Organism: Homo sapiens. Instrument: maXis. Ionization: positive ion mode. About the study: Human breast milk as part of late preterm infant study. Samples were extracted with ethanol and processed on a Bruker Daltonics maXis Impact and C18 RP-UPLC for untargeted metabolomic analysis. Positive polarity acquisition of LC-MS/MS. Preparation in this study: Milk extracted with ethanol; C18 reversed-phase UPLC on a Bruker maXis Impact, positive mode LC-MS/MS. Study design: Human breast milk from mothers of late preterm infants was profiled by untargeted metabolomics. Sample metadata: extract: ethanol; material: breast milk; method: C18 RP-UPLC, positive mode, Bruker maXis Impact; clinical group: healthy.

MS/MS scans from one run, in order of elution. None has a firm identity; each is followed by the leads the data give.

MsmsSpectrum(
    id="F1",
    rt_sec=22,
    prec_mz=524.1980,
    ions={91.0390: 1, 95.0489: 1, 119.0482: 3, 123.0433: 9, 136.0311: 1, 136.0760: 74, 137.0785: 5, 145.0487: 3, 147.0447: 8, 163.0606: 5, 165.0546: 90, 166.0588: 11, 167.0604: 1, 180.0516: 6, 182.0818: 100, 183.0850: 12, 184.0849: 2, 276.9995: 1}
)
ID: Best ion formula, uncertain: C21H34NO14+. A better scan would help confirm this. (p = 0.85).
Peaks:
- 182.0818: C9H12NO3+
- 165.0546: C9H9O3+
- 163.0606: C6H11O5+
- 147.0447: C9H7O2+
- 123.0433: C7H7O2+

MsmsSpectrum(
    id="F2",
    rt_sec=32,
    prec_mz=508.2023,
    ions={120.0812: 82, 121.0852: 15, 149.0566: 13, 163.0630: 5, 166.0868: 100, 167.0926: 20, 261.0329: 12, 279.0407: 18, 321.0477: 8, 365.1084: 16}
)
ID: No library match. No confident formula. Low-mass fragments fit 166.0868 C9H12NO2+, 120.0812 C8H10N+. Commonly read as 120.0812 (phenylalanine immonium), though other structures fit.

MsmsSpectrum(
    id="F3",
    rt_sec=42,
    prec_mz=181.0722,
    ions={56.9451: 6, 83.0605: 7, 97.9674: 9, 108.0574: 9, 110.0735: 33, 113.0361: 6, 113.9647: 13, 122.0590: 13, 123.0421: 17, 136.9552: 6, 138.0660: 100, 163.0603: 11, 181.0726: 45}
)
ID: [M+H]+ of C7H8N4O2, probably Theobromine, Cn1cnc2c1c(=O)[nH]c(=O)n2C. Likely class: Imidazopyrimidines. (p = 0.86).
Structure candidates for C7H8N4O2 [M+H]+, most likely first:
- Theobromine, Cn1cnc2c1c(=O)[nH]c(=O)n2C (86%)
- other (14%)
Peaks:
- 181.0726: precursor
- 138.0660: C6H8N3O+
- 123.0421: C5H5N3O+•
- 122.0590: C5H6N4+•
- 83.0605: C4H7N2+

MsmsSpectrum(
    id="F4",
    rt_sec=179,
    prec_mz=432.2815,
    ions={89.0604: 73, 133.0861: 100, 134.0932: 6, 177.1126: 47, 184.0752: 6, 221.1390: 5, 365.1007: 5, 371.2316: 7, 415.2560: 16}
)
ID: [M+NH4]+ of C18H38O10, probably Nonaethylene glycol, OCCOCCOCCOCCOCCOCCOCCOCCOCCO. Likely class: Organooxygen compounds. (p = 0.87).
Structure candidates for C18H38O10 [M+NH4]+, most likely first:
- Nonaethylene glycol, OCCOCCOCCOCCOCCOCCOCCOCCOCCO (87%)
- other (13%)
Peaks:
- 221.1390: C10H21O5+
- 184.0752: C12H10NO+
- 177.1126: C8H17O4+
- 133.0861: C6H13O3+
- 89.0604: C4H9O2+

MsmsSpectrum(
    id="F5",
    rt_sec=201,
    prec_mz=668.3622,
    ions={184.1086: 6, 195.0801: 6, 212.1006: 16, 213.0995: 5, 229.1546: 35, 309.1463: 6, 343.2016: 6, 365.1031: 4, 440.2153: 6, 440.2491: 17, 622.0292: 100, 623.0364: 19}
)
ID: Ion C30H50N7O10+, likely [M+H]+ of C30H49N7O10; structure open. Some main peaks are unassigned, so the spectrum may be mixed.

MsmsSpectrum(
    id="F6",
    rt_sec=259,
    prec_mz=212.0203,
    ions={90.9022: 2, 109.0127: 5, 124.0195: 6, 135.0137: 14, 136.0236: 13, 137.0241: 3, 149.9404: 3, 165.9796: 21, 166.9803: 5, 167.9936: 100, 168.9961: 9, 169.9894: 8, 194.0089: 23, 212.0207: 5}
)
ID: Ion C9H10NOS2+, likely [M+H]+ of C9H9NOS2; structure open. This spectrum alone may not be enough to confirm it. (p = 0.70).
Structure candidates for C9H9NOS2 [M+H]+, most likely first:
- 2-(1,3-benzothiazol-2-ylsulfanyl)ethanol, OCCSc1nc2ccccc2s1 (51%)
- other (49%)
Peaks:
- 212.0207: precursor
- 194.0089: C9H8NS2+
- 167.9936: C7H6NS2+
- 135.0137: C7H5NS+•

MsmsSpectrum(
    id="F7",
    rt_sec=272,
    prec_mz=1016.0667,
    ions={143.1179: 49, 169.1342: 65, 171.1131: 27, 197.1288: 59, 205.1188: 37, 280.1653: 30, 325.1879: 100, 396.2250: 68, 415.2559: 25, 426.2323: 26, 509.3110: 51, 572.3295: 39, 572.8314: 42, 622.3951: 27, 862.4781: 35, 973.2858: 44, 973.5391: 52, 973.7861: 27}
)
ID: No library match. No confident formula. Low-mass fragments fit 171.1131 C8H15N2O2+, 169.1342 C9H17N2O+, 143.1179 C7H15N2O+.

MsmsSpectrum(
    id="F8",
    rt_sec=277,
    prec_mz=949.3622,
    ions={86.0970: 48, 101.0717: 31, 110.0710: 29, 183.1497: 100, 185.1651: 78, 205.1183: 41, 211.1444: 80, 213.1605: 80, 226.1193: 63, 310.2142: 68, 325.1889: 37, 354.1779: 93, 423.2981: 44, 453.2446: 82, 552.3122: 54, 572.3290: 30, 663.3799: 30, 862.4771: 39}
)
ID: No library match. No confident formula. Low-mass fragments fit 110.0710 C5H8N3+, 86.0970 C5H12N+. Commonly read as 110.0710 (histidine immonium), 86.0970 (leucine or isoleucine immonium), though other structures fit.

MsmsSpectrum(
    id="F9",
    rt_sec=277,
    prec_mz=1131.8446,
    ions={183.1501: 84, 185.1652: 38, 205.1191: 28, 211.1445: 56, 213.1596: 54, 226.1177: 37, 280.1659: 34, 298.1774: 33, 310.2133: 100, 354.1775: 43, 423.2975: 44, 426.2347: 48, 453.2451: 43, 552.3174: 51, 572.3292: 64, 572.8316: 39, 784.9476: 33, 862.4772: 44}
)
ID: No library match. No confident formula.

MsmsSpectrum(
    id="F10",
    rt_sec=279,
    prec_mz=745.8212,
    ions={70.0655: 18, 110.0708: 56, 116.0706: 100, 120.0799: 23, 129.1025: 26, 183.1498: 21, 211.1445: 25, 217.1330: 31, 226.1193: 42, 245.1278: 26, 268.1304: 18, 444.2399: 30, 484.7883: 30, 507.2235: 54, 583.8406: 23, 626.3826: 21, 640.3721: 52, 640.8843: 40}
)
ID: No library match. No confident formula. Low-mass fragments fit 129.1025 C6H13N2O+, 116.0706 C5H10NO2+, 110.0708 C5H8N3+, 70.0655 C4H8N+. Commonly read as 110.0708 (histidine immonium), 70.0655 (proline immonium), though other structures fit.

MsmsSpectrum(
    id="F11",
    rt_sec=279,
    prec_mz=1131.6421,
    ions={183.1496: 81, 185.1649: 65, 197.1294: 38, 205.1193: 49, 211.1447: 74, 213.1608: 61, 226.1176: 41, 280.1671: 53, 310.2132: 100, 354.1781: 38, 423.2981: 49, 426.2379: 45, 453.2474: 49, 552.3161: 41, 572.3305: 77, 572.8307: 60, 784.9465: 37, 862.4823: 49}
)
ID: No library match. No confident formula.

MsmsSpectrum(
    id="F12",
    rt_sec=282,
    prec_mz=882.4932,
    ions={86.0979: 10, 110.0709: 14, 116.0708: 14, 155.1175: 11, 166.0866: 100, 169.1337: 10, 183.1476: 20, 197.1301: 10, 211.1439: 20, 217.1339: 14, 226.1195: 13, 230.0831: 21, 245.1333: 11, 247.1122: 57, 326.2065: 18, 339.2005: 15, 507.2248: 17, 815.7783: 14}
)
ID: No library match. No confident formula. Low-mass fragments fit 169.1337 C9H17N2O+, 166.0866 C9H12NO2+, 116.0708 C5H10NO2+, 110.0709 C5H8N3+.

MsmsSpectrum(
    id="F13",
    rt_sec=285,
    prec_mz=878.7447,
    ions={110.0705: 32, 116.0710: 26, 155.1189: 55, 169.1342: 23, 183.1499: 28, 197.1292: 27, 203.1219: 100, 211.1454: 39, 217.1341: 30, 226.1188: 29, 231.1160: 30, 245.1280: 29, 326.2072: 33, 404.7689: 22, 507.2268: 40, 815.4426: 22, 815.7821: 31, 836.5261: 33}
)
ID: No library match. No confident formula. Low-mass fragments fit 169.1342 C9H17N2O+, 116.0710 C5H10NO2+.

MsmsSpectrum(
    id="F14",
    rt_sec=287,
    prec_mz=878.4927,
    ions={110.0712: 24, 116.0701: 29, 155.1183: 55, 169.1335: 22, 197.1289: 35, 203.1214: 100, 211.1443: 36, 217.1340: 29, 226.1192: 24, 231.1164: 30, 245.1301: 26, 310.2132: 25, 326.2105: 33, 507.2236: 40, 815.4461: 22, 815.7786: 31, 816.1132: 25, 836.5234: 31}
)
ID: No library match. No confident formula. Low-mass fragments fit 169.1335 C9H17N2O+, 155.1183 C8H15N2O+, 110.0712 C5H8N3+. Commonly read as 110.0712 (histidine immonium), though other structures fit.

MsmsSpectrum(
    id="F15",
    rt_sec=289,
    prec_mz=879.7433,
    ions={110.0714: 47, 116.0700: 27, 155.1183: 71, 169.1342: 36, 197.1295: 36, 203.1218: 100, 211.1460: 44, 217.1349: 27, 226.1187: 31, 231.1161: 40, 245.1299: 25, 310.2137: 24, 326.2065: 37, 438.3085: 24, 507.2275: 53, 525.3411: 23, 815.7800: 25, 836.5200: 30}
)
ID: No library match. No confident formula. Low-mass fragments fit 169.1342 C9H17N2O+, 155.1183 C8H15N2O+, 110.0714 C5H8N3+. Commonly read as 110.0714 (histidine immonium), though other structures fit.

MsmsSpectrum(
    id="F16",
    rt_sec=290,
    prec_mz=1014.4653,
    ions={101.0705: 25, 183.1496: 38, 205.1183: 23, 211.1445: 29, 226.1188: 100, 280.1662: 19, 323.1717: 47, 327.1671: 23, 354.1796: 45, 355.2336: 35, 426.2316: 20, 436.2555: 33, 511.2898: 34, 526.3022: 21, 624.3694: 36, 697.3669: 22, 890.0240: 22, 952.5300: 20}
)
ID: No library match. No confident formula. Low-mass fragments fit 101.0705 C4H9N2O+.

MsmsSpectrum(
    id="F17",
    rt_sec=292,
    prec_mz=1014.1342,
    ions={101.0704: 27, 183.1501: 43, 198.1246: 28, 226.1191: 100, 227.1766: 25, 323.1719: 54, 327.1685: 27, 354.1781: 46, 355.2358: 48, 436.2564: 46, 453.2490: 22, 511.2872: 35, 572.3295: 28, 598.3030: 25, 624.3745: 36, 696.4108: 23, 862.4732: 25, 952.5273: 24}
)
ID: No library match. No confident formula. Low-mass fragments fit 101.0704 C4H9N2O+.

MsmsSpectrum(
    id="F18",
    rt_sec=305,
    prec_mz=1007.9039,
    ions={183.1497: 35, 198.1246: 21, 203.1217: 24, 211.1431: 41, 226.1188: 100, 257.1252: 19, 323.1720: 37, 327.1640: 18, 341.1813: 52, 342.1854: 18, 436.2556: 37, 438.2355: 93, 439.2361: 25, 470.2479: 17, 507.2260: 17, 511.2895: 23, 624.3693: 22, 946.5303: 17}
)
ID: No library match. No confident formula.

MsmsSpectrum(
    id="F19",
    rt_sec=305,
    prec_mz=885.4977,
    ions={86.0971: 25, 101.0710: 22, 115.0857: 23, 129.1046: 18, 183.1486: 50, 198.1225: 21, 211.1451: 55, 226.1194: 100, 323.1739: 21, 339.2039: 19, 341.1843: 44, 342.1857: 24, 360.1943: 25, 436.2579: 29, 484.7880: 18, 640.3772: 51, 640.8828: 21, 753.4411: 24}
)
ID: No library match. No confident formula. Low-mass fragments fit 101.0710 C4H9N2O+, 86.0971 C5H12N+. Commonly read as 86.0971 (leucine or isoleucine immonium), though other structures fit.

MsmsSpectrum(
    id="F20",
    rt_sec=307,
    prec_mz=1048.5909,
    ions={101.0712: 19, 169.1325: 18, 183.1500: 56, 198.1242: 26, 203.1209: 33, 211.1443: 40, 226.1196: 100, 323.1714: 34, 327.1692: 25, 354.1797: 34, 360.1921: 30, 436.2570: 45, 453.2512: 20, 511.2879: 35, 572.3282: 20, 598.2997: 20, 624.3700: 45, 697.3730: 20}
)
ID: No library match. No confident formula. Low-mass fragments fit 101.0712 C4H9N2O+.

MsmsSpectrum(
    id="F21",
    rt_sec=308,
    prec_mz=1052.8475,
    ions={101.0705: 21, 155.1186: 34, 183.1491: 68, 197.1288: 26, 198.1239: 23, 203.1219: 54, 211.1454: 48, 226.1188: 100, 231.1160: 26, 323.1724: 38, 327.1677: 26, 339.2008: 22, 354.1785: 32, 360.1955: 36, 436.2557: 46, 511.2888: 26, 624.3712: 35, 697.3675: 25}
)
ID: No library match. No confident formula. Low-mass fragments fit 155.1186 C8H15N2O+, 101.0705 C4H9N2O+.

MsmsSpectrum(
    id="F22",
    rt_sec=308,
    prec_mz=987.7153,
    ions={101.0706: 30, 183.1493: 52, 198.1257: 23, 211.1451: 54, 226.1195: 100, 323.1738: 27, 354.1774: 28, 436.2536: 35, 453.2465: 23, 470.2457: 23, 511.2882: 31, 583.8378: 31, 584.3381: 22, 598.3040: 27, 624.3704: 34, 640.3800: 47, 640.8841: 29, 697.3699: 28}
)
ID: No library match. No confident formula. Low-mass fragments fit 101.0706 C4H9N2O+.

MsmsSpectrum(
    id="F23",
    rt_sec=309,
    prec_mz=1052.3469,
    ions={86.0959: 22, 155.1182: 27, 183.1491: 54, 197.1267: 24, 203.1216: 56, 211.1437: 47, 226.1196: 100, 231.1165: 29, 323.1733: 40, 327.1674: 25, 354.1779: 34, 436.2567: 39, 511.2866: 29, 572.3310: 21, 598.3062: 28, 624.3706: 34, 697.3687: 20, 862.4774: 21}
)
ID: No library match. No confident formula. Low-mass fragments fit 155.1182 C8H15N2O+, 86.0959 C5H12N+. Commonly read as 86.0959 (leucine or isoleucine immonium), though other structures fit.

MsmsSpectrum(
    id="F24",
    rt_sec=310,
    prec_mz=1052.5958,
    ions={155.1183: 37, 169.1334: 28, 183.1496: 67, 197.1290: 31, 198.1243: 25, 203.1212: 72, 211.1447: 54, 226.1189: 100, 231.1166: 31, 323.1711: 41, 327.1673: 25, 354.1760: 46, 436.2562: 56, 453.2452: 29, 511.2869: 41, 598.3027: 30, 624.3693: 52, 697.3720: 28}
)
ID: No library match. No confident formula. Low-mass fragments fit 169.1334 C9H17N2O+, 155.1183 C8H15N2O+.

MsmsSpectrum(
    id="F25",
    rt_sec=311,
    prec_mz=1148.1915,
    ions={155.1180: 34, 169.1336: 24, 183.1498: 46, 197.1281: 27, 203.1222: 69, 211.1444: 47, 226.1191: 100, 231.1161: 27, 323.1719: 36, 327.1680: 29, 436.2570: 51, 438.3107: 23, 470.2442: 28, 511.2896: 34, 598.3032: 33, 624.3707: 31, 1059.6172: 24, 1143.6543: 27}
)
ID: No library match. No confident formula. Low-mass fragments fit 169.1336 C9H17N2O+, 155.1180 C8H15N2O+.
